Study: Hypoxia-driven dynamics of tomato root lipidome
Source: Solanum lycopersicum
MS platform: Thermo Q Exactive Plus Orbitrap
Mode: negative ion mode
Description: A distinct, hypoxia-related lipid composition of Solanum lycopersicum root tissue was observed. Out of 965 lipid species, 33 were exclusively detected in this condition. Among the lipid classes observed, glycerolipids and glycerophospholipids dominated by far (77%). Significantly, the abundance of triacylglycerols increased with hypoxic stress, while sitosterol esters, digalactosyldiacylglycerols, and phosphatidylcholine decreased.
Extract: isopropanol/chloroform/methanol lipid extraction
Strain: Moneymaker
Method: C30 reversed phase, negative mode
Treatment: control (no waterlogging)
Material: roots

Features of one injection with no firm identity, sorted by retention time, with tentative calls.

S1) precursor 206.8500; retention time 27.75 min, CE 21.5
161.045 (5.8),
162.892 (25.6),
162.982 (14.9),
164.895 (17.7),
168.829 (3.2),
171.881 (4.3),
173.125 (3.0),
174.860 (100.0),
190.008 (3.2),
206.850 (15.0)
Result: Reads as inorganic or metal-containing ion. The spectrum may be mixed.

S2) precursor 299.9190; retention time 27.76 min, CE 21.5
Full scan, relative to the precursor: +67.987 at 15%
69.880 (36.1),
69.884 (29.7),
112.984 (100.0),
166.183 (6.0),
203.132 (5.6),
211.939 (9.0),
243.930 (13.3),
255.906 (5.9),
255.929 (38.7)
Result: Reads as inorganic or metal-containing ion.

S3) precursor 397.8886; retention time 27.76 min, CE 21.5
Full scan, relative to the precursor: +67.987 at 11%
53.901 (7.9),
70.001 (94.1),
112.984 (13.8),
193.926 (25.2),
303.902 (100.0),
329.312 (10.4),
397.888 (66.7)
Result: Reads as inorganic or metal-containing ion. This scan alone may not settle the call.

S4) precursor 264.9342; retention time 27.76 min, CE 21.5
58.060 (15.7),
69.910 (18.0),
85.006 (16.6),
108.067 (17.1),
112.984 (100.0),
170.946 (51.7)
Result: Reads as inorganic or metal-containing ion.

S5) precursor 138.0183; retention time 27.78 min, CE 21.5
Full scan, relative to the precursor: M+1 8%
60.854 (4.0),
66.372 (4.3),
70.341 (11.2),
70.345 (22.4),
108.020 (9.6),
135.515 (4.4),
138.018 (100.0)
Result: Reads as inorganic or metal-containing ion. This scan alone may not settle the call.

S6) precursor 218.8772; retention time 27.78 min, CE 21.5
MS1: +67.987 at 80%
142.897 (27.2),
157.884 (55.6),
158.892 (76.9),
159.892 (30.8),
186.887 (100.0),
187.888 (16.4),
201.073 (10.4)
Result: Reads as inorganic or metal-containing ion.

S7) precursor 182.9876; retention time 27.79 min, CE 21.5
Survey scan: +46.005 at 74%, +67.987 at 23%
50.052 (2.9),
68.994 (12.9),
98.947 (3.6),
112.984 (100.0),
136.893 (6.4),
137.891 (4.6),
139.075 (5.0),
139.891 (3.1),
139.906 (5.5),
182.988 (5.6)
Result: Reads as inorganic or metal-containing ion.

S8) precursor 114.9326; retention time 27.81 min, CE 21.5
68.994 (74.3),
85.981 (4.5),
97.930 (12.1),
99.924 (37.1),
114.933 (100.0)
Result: Reads as inorganic or metal-containing ion. This scan alone may not settle the call. The spectrum may be mixed.

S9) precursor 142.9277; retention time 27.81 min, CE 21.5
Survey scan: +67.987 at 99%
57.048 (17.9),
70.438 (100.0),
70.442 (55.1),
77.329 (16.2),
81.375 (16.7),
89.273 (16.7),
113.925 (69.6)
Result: Reads as inorganic or metal-containing ion. This scan alone may not settle the call.

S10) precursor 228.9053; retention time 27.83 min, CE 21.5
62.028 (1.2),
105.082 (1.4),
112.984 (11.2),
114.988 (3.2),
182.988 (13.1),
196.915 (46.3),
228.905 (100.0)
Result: Reads as inorganic or metal-containing ion.

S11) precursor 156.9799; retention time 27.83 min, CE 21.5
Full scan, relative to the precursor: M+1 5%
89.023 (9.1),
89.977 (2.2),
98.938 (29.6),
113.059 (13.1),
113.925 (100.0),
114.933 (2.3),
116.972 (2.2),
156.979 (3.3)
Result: Reads as inorganic or metal-containing ion.

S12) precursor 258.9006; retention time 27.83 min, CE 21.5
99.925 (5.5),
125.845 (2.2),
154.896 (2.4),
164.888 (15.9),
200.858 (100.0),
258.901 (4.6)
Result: Reads as inorganic or metal-containing ion. This scan alone may not settle the call.

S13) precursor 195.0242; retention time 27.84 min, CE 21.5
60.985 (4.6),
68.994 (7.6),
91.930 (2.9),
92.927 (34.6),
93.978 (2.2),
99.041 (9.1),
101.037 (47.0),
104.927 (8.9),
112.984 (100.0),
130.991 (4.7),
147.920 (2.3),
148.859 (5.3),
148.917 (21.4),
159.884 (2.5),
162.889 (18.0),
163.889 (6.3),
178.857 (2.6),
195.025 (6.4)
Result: Reads as inorganic or metal-containing ion. The spectrum may be mixed.

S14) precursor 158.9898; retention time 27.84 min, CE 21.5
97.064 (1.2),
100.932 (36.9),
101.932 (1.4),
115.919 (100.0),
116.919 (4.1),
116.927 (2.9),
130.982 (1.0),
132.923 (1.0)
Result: Reads as inorganic or metal-containing ion. The spectrum may be mixed.

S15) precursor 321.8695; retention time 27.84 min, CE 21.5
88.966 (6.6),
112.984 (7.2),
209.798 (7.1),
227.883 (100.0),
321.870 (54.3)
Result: Reads as inorganic or metal-containing ion.

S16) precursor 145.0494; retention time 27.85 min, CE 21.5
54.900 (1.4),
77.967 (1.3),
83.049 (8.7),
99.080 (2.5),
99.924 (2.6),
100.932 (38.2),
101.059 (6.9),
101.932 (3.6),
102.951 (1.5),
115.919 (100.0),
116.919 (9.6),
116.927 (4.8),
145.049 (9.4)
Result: Reads as inorganic or metal-containing ion. The spectrum may be mixed.

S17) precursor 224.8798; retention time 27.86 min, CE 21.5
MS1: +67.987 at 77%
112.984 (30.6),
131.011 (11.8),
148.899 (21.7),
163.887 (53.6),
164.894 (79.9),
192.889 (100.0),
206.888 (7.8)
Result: Reads as inorganic or metal-containing ion.

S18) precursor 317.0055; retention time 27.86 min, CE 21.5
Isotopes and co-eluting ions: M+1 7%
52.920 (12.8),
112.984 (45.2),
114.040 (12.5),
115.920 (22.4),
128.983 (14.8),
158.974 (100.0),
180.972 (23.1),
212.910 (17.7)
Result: Reads as inorganic or metal-containing ion.

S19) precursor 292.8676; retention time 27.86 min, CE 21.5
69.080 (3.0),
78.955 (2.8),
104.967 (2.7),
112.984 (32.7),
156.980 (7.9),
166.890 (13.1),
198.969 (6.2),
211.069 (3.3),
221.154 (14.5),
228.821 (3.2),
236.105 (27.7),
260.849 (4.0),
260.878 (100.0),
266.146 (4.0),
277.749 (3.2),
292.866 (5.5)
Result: Reads as inorganic or metal-containing ion. The spectrum may be mixed.

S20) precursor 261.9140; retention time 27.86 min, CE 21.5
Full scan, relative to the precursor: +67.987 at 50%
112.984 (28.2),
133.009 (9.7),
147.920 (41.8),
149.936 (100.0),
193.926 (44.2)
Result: Reads as inorganic or metal-containing ion.

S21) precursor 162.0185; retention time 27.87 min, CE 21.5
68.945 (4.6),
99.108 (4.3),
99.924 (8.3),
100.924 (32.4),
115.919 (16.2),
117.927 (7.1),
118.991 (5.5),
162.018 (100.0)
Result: Reads as inorganic or metal-containing ion. The spectrum may be mixed.

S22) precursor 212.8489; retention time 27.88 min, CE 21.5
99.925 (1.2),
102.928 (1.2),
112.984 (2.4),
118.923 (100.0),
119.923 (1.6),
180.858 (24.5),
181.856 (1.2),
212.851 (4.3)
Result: Reads as inorganic or metal-containing ion. The spectrum may be mixed.

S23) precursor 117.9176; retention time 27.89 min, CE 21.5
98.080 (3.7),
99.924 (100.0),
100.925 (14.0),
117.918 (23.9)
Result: Reads as inorganic or metal-containing ion. This scan alone may not settle the call. The spectrum may be mixed.

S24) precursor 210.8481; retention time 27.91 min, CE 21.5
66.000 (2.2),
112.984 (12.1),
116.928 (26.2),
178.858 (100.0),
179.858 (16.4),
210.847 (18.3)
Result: Reads as inorganic or metal-containing ion. The spectrum may be mixed.

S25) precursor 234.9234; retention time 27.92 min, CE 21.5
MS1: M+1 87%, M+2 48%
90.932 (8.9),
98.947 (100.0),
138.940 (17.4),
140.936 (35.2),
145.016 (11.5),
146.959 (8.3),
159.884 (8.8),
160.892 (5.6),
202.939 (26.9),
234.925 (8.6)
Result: Reads as inorganic or metal-containing ion.
